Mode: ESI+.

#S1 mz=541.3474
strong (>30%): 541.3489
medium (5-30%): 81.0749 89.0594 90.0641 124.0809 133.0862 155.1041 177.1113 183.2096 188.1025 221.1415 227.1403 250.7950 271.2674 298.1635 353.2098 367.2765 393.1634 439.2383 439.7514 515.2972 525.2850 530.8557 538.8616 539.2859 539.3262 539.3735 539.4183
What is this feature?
Fragments with one fitting formula: 133.0862 C6H13O3+, 89.0594 C4H9O2+. Often a marker: 133.0862 (polyethylene glycol unit), 89.0594 (polyethylene glycol unit); isomers are possible. No formula scored well. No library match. RT 409 s.

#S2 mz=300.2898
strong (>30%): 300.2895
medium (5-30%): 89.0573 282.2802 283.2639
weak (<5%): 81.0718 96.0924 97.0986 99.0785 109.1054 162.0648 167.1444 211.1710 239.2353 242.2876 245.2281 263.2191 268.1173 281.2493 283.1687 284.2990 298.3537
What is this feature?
Precursor loses NH3 to 283.2639, H2O to 282.2802. Fragment formulas: 283.2639 C18H35O2+, 282.2802 C18H36NO+, 239.2353 C16H31O+. [M+H]+ of C18H37NO2; a weak lead is Palmitoylethanolamide, CCCCCCCCCCCCCCCC(=O)NCCO or something close to it. RT 410 s.

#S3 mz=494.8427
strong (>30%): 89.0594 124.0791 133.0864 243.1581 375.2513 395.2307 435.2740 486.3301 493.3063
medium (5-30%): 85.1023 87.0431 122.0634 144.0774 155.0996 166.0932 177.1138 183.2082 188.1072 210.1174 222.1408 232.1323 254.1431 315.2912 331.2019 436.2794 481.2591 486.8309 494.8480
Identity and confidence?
Fragments with one fitting formula: 133.0864 C6H13O3+, 89.0594 C4H9O2+, 87.0431 C4H7O2+. Often a marker: 133.0864 (polyethylene glycol unit), 89.0594 (polyethylene glycol unit); isomers are possible. No formula scored well. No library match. RT 410 s.

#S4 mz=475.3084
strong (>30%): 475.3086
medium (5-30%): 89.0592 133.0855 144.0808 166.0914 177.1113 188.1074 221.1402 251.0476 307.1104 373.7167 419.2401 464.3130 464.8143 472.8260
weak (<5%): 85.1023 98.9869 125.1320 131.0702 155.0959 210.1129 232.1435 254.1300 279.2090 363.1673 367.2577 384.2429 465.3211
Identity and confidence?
Fragments with one fitting formula: 144.0808 C10H10N+, 125.1320 C9H17+, 89.0592 C4H9O2+. Often a marker: 89.0592 (polyethylene glycol unit); isomers are possible. No formula scored well. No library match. RT 410 s.

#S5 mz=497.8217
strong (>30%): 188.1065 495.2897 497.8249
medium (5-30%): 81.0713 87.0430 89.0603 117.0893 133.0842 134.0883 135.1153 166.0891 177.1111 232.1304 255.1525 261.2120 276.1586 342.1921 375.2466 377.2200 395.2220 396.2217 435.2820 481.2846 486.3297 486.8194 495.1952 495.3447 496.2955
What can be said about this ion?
Fragments with one fitting formula: 89.0603 C4H9O2+, 87.0430 C4H7O2+. Often a marker: 89.0603 (polyethylene glycol unit); isomers are possible. No formula scored well. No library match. RT 411 s.

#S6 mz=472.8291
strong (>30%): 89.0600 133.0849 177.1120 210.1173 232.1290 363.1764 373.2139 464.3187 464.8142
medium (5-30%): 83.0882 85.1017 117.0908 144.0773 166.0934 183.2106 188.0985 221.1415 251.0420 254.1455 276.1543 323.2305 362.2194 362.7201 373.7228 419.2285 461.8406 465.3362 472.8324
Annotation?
Fragments with one fitting formula: 89.0600 C4H9O2+, 85.1017 C6H13+. Often a marker: 89.0600 (polyethylene glycol unit); isomers are possible. No formula scored well. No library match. RT 411 s.

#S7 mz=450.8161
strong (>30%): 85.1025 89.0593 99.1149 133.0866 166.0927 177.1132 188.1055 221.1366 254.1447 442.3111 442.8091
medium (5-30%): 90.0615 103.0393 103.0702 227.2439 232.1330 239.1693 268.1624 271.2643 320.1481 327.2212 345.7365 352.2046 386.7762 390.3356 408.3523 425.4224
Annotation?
Fragments with one fitting formula: 133.0866 C6H13O3+, 103.0393 C4H7O3+, 89.0593 C4H9O2+. Often a marker: 133.0866 (polyethylene glycol unit), 89.0593 (polyethylene glycol unit); isomers are possible. No formula scored well. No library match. RT 412 s.

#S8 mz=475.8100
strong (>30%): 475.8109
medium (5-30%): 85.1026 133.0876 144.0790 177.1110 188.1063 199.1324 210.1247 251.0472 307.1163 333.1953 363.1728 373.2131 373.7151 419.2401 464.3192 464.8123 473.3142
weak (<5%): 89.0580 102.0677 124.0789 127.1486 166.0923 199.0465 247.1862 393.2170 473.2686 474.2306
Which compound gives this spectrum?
Fragments with one fitting formula: 127.1486 C9H19+. No formula scored well. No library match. RT 412 s.

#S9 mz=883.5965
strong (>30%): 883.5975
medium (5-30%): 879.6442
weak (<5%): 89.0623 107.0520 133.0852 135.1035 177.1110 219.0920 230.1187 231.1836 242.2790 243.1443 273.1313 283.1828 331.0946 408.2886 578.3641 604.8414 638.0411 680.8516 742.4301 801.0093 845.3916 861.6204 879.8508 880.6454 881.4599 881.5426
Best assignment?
Best ion formula, uncertain: C43H88NaO16+. Another ion of the same compound would help confirm this. RT 412 s.

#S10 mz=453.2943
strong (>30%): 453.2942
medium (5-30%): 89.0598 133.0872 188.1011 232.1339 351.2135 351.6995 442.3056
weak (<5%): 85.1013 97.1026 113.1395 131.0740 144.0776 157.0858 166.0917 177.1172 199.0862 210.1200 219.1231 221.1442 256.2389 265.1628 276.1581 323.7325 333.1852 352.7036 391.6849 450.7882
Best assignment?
Fragments with one fitting formula: 89.0598 C4H9O2+, 85.1013 C6H13+. Often a marker: 89.0598 (polyethylene glycol unit); isomers are possible. No formula scored well. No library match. RT 412 s.

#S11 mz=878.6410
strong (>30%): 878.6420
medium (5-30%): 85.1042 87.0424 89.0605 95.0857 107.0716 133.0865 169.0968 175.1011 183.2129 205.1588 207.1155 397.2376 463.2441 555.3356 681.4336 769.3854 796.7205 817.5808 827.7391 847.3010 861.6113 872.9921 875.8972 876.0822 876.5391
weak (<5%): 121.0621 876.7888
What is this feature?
Precursor loses NH3 to 861.6113. Best ion formula, uncertain: C43H92NO16+. This scan alone may not settle the call. RT 413 s.

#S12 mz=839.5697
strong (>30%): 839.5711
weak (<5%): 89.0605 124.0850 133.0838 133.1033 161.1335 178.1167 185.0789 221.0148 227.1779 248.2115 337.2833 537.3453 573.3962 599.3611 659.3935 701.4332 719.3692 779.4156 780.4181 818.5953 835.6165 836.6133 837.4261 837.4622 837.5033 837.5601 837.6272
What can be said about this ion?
Best ion formula, uncertain: C41H84NaO15+. Another ion of the same compound would help confirm this. RT 413 s.

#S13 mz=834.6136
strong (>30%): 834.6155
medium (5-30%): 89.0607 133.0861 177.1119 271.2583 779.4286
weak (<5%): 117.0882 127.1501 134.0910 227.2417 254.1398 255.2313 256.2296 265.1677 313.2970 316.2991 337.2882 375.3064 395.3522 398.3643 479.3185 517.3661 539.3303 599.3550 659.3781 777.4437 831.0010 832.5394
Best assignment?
Best ion formula, uncertain: C41H88NO15+. This scan alone may not settle the call. RT 413 s.

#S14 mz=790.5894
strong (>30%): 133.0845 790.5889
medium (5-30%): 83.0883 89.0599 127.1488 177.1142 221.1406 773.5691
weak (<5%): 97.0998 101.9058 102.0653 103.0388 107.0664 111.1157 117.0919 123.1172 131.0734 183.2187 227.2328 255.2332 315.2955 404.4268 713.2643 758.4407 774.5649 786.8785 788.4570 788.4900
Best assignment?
Best ion formula, uncertain: C39H84NO14+. This scan alone may not settle the call. RT 414 s.

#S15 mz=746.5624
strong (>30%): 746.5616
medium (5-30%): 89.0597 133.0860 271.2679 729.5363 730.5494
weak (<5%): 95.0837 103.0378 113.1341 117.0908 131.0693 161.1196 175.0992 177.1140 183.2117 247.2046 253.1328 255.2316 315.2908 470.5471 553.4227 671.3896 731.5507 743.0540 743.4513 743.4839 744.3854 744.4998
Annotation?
Precursor loses NH3 to 729.5363. Assigned ions: 729.5363 C37H77O13+, 183.2117 C13H27+, 133.0860 C6H13O3+, 89.0597 C4H9O2+. C37H80NO13+; most likely C37H76O13 as [M+NH4]+. No structure assigned. (p = 0.75). RT 414 s.
Chance of each structure for C37H76O13 [M+NH4]+: CCCCCCCCCCCCCOCCOCCOCCOCCOCCOCCOCCOCCOCCOCCOCCOCCO 0.21; not listed 0.79

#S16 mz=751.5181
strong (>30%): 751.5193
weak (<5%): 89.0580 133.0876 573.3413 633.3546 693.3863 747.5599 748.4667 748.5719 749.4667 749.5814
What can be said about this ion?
Best ion formula, uncertain: C37H76NaO13+. Another ion of the same compound would help confirm this. RT 415 s.

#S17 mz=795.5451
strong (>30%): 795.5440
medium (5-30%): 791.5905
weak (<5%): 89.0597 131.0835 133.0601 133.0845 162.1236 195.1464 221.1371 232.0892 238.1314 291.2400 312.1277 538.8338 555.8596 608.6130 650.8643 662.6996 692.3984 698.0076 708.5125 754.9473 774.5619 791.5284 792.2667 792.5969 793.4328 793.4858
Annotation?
Best ion formula, uncertain: C39H80NaO14+. Another ion of the same compound would help confirm this. RT 415 s.

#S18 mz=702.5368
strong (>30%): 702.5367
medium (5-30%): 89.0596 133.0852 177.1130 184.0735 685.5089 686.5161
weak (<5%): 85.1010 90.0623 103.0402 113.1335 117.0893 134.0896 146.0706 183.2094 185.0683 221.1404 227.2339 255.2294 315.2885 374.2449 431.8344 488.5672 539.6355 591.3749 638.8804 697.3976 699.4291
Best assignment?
Precursor loses NH3 to 685.5089. Fragments with one fitting formula: 146.0706 C8H8N3+, 89.0596 C4H9O2+, 85.1010 C6H13+. Often a marker: 89.0596 (polyethylene glycol unit); isomers are possible. No formula scored well. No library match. RT 416 s.

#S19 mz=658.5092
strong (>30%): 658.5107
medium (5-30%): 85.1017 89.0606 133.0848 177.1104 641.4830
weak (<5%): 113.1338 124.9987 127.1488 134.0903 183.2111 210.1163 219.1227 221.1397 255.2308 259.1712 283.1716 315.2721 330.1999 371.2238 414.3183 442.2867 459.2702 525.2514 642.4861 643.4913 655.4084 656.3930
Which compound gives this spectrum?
Precursor loses NH3 to 641.4830. The ion is C33H72NO11+. This scan alone may not settle the call. (p = 0.91). RT 417 s.

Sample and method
Organism or sample type: Homo sapiens
Acquired on: maXis
Study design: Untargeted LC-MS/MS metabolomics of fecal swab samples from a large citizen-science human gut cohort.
Material: feces
Clinical group: unhealthy (not otherwise specified)
Extract: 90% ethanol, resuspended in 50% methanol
Project: AmericanGut3K dataset
Keywords: Fecal
Accession: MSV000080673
